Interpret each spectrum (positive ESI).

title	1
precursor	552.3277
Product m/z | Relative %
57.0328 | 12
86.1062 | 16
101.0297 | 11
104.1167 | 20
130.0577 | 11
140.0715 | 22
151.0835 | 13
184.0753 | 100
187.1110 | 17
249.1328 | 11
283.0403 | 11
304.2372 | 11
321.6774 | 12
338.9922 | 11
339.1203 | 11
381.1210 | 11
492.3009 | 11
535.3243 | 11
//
Peaks explained: 187.1110 C13H15O+, 140.0715 C7H10NO2+, 57.0328 C3H5O+. Ion formula probably C26H51NO9P+. Estimated probability 0.54. tR 308 s.

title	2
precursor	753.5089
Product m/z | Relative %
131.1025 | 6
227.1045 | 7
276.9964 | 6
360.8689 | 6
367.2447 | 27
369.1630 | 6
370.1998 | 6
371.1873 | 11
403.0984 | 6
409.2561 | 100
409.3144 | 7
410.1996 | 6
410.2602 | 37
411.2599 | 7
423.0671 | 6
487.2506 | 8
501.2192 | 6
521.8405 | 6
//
Ranked ion formulas (unconfirmed): C40H74NaO11+ (77% of fragment height). tR 345 s.

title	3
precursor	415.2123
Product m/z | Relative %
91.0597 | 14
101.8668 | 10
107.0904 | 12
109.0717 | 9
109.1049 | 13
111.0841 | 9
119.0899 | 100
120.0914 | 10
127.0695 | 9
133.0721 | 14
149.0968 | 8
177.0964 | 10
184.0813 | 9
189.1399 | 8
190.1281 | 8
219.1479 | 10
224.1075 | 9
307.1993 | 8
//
Ion formula probably C24H31O6+. tR 368 s.

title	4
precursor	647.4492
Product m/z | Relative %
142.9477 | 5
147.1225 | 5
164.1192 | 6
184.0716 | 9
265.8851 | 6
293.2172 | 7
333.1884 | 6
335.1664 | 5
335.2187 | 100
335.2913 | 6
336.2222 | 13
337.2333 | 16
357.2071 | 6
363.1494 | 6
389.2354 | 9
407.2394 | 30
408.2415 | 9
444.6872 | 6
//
Assigned ions: 407.2394 C21H36NaO6+, 337.2333 C18H34NaO4+, 335.2187 C18H32NaO4+, 333.1884 C14H30NaO7+. Ion formula probably C36H64NaO8+. Estimated probability 0.73. tR 377 s.

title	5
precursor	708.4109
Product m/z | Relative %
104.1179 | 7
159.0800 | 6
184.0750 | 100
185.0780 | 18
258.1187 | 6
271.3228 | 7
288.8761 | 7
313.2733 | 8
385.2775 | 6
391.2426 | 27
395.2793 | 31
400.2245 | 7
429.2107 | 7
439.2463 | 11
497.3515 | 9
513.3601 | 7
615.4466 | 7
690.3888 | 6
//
Fragments with one fitting formula: 104.1179 C4H14N3+. tR 405 s.

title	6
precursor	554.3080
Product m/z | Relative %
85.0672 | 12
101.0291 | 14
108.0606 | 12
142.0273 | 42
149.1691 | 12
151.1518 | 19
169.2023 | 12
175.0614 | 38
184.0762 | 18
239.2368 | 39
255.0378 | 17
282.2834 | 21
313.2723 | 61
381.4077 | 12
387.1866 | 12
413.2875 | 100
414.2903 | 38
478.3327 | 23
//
Neutral losses: C2H8NO4P to 413.2875. Assigned ions: 413.2875 C23H41O6+, 313.2723 C19H37O3+, 239.2368 C16H31O+, 142.0273 C2H9NO4P+. Ion formula probably C25H49NO10P+. Estimated probability 0.81. tR 417 s.

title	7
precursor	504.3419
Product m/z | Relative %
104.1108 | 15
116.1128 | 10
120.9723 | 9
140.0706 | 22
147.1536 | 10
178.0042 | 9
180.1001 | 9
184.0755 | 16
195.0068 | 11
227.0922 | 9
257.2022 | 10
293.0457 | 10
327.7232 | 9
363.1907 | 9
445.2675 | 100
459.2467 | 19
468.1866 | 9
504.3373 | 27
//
Neutral losses: C3H9N to 445.2675. Peaks explained: 445.2675 C21H43NaO6P+, 363.1907 C15H33NaO6P+, 140.0706 C7H10NO2+. Ion formula probably C24H52NNaO6P+. Estimated probability 0.54. tR 418 s.

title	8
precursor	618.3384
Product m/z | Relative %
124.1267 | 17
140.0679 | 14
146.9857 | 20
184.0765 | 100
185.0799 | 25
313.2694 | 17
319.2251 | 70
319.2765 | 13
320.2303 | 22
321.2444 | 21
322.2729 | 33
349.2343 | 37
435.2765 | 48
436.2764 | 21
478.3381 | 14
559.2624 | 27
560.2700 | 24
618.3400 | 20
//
Ion formula probably C28H54NNaO10P+. This scan alone may not settle the call. Estimated probability 0.72. tR 421 s.

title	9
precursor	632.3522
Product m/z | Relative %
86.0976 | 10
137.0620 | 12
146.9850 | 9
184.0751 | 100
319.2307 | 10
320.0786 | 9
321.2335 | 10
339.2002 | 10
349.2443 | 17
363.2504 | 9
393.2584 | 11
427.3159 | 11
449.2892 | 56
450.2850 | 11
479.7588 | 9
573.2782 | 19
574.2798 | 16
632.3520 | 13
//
Neutral losses: C3H9N to 573.2782. Assigned ions: 573.2782 C26H47NaO10P+, 450.2850 C23H41NNaO6+. Ion formula probably C29H56NNaO10P+. Estimated probability 0.74. tR 422 s.

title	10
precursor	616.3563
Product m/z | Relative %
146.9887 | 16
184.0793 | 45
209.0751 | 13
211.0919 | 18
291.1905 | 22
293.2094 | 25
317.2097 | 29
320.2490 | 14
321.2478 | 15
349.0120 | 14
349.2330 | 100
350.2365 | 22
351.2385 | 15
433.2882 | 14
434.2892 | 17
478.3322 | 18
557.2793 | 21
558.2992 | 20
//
Ion formula probably C29H56NNaO9P+. Another ion of the same compound would help confirm this. tR 435 s.

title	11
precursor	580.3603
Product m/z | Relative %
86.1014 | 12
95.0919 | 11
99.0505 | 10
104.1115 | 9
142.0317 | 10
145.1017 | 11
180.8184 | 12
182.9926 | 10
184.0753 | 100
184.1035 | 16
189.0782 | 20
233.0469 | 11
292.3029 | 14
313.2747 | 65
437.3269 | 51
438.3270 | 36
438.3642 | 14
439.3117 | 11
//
Ion formula probably C28H55NO9P+. This scan alone may not settle the call. Estimated probability 0.71. tR 436 s.

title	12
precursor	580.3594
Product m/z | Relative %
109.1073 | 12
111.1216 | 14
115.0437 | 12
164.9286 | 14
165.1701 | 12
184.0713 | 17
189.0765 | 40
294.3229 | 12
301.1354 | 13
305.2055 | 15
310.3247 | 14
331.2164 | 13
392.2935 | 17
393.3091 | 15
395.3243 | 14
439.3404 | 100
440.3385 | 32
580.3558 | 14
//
Neutral losses: C2H8NO4P to 439.3404. Ion formula probably C28H55NO9P+. This scan alone may not settle the call. tR 468 s.

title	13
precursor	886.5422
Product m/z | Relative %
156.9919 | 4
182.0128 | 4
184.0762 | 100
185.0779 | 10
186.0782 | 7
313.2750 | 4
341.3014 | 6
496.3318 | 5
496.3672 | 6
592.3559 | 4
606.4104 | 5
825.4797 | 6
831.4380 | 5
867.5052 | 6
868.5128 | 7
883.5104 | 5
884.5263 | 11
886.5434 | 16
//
Fragments: 606.4104 C31H61NO8P+, 313.2750 C19H37O3+. Ion formula probably C46H81NO13P+. Likely class: Glycerophospholipids. Estimated probability 0.57. tR 473 s.
Possible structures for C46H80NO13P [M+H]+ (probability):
CCCCCC(O)C=CC1OC(O)CC(O)C1CC=CCCCC(=O)OC(COC(=O)CCCCCCCCc1oc(CCC)c(C)c1C)COP(=O)([O-])OCC[N+](C)(C)C 0.13
CCCCCC(O)C=CC1OC(O)CC(O)C1CC=CCCCC(=O)OCC(COP(=O)([O-])OCC[N+](C)(C)C)OC(=O)CCCCCCCCc1oc(CCC)c(C)c1C 0.11
CCCCCC(O)C=CC1C(O)CC(O)C1CC(=O)CCCCC(=O)OCC(COP(=O)([O-])OCC[N+](C)(C)C)OC(=O)CCCCCCCCc1oc(CCC)c(C)c1C 0.10
CCCCCC(O)C=CC1C(O)CC(O)C1CC(=O)CCCCC(=O)OC(COC(=O)CCCCCCCCc1oc(CCC)c(C)c1C)COP(=O)([O-])OCC[N+](C)(C)C 0.07
none of these 0.59

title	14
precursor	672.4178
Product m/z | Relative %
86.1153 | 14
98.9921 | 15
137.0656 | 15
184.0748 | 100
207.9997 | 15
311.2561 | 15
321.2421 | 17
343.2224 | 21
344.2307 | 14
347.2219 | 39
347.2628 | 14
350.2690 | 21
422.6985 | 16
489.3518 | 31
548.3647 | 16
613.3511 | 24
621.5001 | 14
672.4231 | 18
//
Ion formula probably C33H64NNaO9P+. This scan alone may not settle the call. Estimated probability 0.78. tR 475 s.

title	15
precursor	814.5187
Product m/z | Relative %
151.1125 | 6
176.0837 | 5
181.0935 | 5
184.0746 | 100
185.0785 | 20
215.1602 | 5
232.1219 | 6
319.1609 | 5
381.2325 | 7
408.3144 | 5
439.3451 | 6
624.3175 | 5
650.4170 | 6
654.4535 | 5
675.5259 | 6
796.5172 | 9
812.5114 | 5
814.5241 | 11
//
Ion formula probably C43H77NO11P+. This scan alone may not settle the call. Estimated probability 0.71. tR 476 s.

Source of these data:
Organism: Mus musculus
Mass spectrometer: maXis
Genotype: germ free
Health: healthy
Extract: ethanol-water (9:1)
Sex: female
Method: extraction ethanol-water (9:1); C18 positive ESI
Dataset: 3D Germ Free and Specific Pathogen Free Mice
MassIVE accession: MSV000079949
